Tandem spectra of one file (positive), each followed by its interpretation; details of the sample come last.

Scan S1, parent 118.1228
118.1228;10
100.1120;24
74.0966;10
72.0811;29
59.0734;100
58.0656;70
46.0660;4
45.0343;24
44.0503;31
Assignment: Losses from the precursor: H2O to 100.1120, C2H6O to 72.0811. Likely N,N-Diethylethanolamine, CCN(CC)CCO (C6H15NO, [M+H]+). (p = 0.80).
Structure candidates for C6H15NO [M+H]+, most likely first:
  N,N-Diethylethanolamine, CCN(CC)CCO: 0.80
  other: 0.20

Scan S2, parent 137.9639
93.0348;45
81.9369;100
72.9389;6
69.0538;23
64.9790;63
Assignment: Reads as inorganic or metal-containing ion. (p = 0.80).

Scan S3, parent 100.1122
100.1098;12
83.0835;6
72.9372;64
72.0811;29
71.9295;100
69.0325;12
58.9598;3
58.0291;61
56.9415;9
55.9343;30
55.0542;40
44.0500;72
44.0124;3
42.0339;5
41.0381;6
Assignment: Losses from the precursor: C2H4 to 72.0811, C2H7N to 55.0542, C4H8 to 44.0500. Likely formula C6H13N ([M+H]+, ion C6H14N+). Some main peaks are unassigned, so the spectrum may be mixed.

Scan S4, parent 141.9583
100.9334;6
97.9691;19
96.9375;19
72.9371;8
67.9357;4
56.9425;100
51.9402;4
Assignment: Reads as inorganic or metal-containing ion. (p = 0.80).

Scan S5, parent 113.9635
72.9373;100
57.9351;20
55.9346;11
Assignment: Reads as inorganic or metal-containing ion. (p = 0.80).

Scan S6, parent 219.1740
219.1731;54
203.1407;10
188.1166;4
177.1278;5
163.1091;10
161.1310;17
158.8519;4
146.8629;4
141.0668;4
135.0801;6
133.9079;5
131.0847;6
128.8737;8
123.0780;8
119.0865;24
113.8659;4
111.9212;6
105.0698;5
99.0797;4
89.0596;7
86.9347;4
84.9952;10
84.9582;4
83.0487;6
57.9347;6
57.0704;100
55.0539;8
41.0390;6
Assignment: Best ion formula, uncertain: C15H23O+. The call may need more than this one scan. (p = 0.82).
Structure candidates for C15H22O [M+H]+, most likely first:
  C=C1C=C(C(C)(C)C)C(=O)C(C(C)(C)C)=C1: 0.13
  3,5-Di-tert-butylbenzaldehyde, CC(C)(C)c1cc(C=O)cc(C(C)(C)C)c1: 0.04
  other: 0.83

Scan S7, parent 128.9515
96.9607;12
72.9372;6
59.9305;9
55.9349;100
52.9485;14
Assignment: Reads as inorganic or metal-containing ion. (p = 0.80).

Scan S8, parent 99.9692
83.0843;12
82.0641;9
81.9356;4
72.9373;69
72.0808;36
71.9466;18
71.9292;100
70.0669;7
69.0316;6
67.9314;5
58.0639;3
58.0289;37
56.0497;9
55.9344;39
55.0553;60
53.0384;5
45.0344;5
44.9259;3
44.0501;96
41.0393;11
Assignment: Not annotated.

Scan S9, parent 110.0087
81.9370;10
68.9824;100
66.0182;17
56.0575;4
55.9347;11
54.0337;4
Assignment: Reads as inorganic or metal-containing ion. (p = 0.80).

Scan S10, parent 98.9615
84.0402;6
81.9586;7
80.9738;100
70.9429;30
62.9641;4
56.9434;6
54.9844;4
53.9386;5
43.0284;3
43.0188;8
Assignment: Reads as inorganic or metal-containing ion. (p = 0.80).

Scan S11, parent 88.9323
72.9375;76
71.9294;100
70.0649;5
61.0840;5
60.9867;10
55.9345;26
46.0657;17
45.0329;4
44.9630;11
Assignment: Reads as inorganic or metal-containing ion. (p = 0.80).

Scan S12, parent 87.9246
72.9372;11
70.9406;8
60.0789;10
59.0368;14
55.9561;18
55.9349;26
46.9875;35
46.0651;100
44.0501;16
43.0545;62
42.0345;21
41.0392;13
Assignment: Unknown.

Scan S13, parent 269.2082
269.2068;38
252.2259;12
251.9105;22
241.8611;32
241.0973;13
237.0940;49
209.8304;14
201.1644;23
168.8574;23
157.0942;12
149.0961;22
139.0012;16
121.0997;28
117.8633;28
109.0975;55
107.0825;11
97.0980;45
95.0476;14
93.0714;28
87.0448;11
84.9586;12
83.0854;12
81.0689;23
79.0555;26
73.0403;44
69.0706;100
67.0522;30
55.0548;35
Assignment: By mass alone: 81.0689 C6H9+, 69.0706 C5H9+, 55.0548 C4H7+.

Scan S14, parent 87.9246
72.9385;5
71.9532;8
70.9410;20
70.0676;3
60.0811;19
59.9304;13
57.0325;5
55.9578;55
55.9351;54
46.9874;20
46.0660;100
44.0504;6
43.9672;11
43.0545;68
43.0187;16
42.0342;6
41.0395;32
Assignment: Losses from the precursor: CO to 59.9304.

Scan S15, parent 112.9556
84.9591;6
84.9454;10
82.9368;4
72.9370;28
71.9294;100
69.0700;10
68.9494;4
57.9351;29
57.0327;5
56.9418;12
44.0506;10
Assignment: Reads as inorganic or metal-containing ion. (p = 0.80).

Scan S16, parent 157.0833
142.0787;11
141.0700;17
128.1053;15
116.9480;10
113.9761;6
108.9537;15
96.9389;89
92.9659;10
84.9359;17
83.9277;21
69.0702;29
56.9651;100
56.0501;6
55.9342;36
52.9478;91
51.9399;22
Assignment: Not annotated.

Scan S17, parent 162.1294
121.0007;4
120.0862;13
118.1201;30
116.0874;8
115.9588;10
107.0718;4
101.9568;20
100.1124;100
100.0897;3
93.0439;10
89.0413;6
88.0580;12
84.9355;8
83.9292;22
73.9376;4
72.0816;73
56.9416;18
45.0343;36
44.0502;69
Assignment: By mass alone: 100.1124 C6H14N+, 44.0502 C2H6N+.

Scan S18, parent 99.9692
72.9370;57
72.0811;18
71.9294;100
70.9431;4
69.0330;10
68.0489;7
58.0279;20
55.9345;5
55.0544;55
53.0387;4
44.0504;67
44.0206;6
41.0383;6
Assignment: Unassigned.

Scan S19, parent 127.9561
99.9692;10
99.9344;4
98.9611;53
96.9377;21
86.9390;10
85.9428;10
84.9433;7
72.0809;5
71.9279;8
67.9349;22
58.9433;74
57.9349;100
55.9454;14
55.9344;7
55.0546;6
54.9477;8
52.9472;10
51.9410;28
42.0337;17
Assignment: Reads as inorganic or metal-containing ion. (p = 0.80).

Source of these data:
Source: Homo sapiens
Acquired on: 6545 Q-TOF LC/MS
Project: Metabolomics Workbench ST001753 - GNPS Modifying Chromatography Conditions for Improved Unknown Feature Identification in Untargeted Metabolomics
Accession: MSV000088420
